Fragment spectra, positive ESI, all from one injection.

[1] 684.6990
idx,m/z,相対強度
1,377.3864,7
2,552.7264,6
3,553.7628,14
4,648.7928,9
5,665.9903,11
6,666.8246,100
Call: Likely inorganic or metal-containing ion. tR 26.0 min.

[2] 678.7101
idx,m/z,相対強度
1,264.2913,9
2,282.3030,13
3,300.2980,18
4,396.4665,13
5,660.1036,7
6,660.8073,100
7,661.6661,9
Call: Likely inorganic or metal-containing ion. tR 25.9 min.

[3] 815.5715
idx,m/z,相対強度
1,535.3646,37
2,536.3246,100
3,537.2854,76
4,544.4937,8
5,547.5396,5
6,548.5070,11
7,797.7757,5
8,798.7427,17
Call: Best ion formula, uncertain: C53H73N4O3+. The selected precursor is its M+2 isotope peak. tR 26.0 min.

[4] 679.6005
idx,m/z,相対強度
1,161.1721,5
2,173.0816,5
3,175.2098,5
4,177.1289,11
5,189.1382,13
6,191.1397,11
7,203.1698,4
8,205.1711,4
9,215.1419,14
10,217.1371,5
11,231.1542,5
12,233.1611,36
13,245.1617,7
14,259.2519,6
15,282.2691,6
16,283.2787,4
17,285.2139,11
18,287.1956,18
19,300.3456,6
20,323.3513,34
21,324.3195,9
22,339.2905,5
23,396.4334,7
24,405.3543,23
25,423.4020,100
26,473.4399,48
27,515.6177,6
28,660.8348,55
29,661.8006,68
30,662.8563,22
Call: Best ion formula, uncertain: C46H79O3+. This scan alone may not settle the call. tR 26.0 min.

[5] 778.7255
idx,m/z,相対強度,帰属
1,95.0851,8,C7H11+
2,97.1007,4,C7H13+
3,109.1008,7,C8H13+
4,123.1165,5,C9H15+
5,348.3619,10,C24H46N+
6,360.3616,52,C25H46N+
7,361.3458,8,C25H45O+
8,362.3773,7,C25H48N+
9,374.3774,27,C26H48N+
10,375.3612,4,C26H47O+
11,378.3723,87,C25H48NO+
12,392.3880,43,C26H50NO+
13,396.3824,47,C25H50NO2+
14,410.3979,22,C26H52NO2+
15,414.3934,4,C25H52NO3+
16,424.3779,6,C26H50NO3+
17,724.6954,9,C49H90NO2+ (loss of 3 H2O)
18,742.7063,50,C49H92NO3+ (loss of 2 H2O)
19,760.7164,100,C49H94NO4+ (loss of H2O)
Call: A weak lead: Cer 49:2;O4, C49H95NO5, [M+H]+. tR 25.8 min.

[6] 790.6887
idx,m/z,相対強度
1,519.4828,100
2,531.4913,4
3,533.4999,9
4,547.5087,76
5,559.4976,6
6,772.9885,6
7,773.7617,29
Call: Ion formula C49H92NO6+; adduct and structure open. This scan alone may not settle the call. tR 26.2 min.

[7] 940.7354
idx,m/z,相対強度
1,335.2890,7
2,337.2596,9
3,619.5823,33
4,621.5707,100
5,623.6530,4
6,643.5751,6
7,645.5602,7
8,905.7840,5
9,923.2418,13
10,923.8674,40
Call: Best ion formula, uncertain: C61H98NO6+. tR 25.9 min.

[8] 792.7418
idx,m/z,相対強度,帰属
1,95.0851,7,C7H11+
2,109.1007,5,C8H13+
3,296.3303,4,C20H42N+
4,362.3775,13,C25H48N+
5,374.3774,62,C26H48N+
6,375.3613,11,C26H47O+
7,378.3721,9,C25H48NO+
8,392.3880,100,C26H50NO+
9,396.3831,4,C25H50NO2+
10,410.3982,51,C26H52NO2+
11,424.3780,6,C26H50NO3+
12,428.4089,5,C26H54NO3+
13,738.7108,8,C50H92NO2+ (loss of 3 H2O)
14,756.7206,41,C50H94NO3+ (loss of 2 H2O)
15,774.7308,79,C50H96NO4+ (loss of H2O)
Call: A weak lead: Cer 50:2;O4, C50H97NO5, [M+H]+. tR 26.1 min.

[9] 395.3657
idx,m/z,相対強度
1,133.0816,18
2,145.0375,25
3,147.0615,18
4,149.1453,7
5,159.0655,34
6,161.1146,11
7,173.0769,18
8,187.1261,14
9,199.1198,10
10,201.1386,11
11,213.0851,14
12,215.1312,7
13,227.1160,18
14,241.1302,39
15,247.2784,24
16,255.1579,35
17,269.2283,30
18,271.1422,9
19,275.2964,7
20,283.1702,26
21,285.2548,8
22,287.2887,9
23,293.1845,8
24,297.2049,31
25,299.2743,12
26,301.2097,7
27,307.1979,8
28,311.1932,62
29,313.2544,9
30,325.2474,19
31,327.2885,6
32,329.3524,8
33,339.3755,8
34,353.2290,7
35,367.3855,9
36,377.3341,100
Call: Best ion formula, uncertain: C29H47+. This scan alone may not settle the call. Some main peaks are unassigned, so the spectrum may be mixed. tR 25.8 min.

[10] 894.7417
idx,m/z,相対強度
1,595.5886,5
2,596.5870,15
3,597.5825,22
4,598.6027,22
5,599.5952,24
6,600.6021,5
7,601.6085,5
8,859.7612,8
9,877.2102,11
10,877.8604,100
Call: Best ion formula, uncertain: C57H98NO6+. The selected precursor is its M+2 isotope peak. tR 26.2 min.

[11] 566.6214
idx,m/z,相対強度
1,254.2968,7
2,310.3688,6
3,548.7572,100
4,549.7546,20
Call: Likely inorganic or metal-containing ion. This scan alone may not settle the call. tR 26.0 min.

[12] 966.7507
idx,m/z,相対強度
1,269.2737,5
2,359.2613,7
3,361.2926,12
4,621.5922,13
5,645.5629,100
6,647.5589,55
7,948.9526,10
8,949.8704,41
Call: Best ion formula, uncertain: C63H100NO6+. tR 26.2 min.

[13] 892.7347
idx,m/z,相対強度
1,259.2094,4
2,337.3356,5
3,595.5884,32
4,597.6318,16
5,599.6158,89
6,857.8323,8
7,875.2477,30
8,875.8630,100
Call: Best ion formula, uncertain: C57H98NO6+. tR 26.1 min.

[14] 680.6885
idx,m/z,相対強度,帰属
1,326.3408,19,C21H44NO+
2,336.3615,20,C23H46N+
3,354.3722,38,C23H48NO+
4,372.3828,5,C23H50NO2+
5,644.6683,7,C44H86NO+ (loss of 2 H2O)
6,662.6786,100,C44H88NO2+ (loss of H2O)
Call: Likely the lipid Cer 44:0;O2 (C44H89NO3, [M+H]+). tR 26.2 min.

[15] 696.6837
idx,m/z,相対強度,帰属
1,95.0850,5,C7H11+
2,109.1008,4,C8H13+
3,252.2683,6,C17H34N+
4,264.2680,48,C18H34N+
5,265.2524,18,C18H33O+
6,282.2786,72,C18H36NO+
7,283.2819,7,
8,292.2994,7,C20H38N+
9,300.2891,73,C18H38NO2+
10,301.2927,7,
11,310.3099,10,C20H40NO+
12,318.2995,27,C18H40NO3+
13,328.3202,10,C20H42NO2+
14,396.4190,22,C26H54NO+
15,408.4556,15,C28H58N+
16,454.4608,28,C29H60NO2+
17,455.4648,5,
18,660.6643,27,C44H86NO2+ (loss of 2 H2O)
19,661.6678,5,
20,678.6747,100,C44H88NO3+ (loss of H2O)
21,679.6776,25,
Call: A weak lead: Cer 44:0;O3, C44H89NO4, [M+H]+. tR 25.9 min.

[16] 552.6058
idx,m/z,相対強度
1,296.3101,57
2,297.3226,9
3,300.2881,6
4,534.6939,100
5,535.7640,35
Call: Best ion formula, uncertain: C37H78NO+. This scan alone may not settle the call. tR 25.9 min.

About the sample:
Source given for the study: soil microbial community
Mass spectrometer: LTQ Orbitrap Velos Pro
Sample: time: 180 min after wet-up; method: LC-MS/MS positive mode, reversed-phase lipidomics; treatment: rewetting with water to 19% gravimetric water; material: arid grassland soil
Dataset: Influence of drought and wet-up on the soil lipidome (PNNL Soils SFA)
Tags: soil lipidomics, drought, wet-up
Accession: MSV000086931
